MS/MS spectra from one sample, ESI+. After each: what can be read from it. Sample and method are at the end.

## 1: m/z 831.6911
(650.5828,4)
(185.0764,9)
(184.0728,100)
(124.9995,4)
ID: Likely formula C47H95N2O7P ([M+H]+, ion C47H96N2O7P+). (p = 0.85). Elutes at 1339 s.
Peak formulas, by exact mass: 124.9995 C2H6O4P+; 184.0728 C5H15NO4P+; 650.5828 C37H81NO5P+

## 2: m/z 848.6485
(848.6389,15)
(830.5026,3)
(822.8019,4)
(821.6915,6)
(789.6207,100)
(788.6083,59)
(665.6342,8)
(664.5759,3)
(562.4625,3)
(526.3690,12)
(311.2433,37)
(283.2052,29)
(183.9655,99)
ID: Best ion formula, uncertain: C50H91NO7P+. This scan alone may not settle the call. Elutes at 1359 s.

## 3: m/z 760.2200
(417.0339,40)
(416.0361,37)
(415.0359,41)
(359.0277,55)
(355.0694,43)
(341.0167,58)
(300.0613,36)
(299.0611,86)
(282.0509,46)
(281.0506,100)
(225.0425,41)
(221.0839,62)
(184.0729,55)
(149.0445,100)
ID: By mass alone: 149.0445 C5H9O5+. Formula: undetermined. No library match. Elutes at 1353 s.

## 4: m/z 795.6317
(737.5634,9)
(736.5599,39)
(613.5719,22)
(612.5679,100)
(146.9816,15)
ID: Likely formula C44H89N2O6P ([M+Na]+, ion C44H89N2NaO6P+). Likely class: Sphingolipids. (p = 0.78). Elutes at 1350 s.
Peak formulas, by exact mass: 146.9816 C2H5NaO4P+; 736.5599 C41H80NNaO6P+

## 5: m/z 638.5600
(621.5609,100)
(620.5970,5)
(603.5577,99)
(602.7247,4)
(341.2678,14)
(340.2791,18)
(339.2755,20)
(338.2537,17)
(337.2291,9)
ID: Best ion formula, uncertain: C39H74NO5+. What was isolated is the M+2 isotope of that ion. Elutes at 1337 s.

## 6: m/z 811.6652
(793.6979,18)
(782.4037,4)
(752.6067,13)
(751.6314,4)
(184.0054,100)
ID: Best ion formula, uncertain: C47H92N2O6P+. This scan alone may not settle the call. Much of the strong signal is not assigned to this ion. Elutes at 1342 s.

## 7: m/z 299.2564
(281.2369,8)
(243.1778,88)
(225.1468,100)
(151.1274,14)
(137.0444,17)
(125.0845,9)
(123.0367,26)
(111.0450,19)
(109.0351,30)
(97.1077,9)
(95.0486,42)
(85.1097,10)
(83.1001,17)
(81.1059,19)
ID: Best ion formula, uncertain: C18H35O3+. Much of the strong signal is not assigned to this ion. Elutes at 1351 s.

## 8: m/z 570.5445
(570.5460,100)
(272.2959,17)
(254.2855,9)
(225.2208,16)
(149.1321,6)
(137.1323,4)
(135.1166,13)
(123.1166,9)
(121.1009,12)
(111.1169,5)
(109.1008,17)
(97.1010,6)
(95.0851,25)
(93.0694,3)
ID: By mass alone: 149.1321 C11H17+, 137.1323 C10H17+, 135.1166 C10H15+, 123.1166 C9H15+, 121.1009 C9H13+, 111.1169 C8H15+, 109.1008 C8H13+, 97.1010 C7H13+, 95.0851 C7H11+, 93.0694 C7H9+. Formula: undetermined. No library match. Elutes at 1347 s.

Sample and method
Source: Homo sapiens
Instrument: LTQ Velos ETD
Study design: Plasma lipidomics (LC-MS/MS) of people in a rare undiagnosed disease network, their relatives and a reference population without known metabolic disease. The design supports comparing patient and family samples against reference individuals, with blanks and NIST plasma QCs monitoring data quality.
This injection: clinical group: undiagnosed disease network participant (proband or relative); material: blood plasma; method: LC-MS/MS lipidomics positive mode
Project: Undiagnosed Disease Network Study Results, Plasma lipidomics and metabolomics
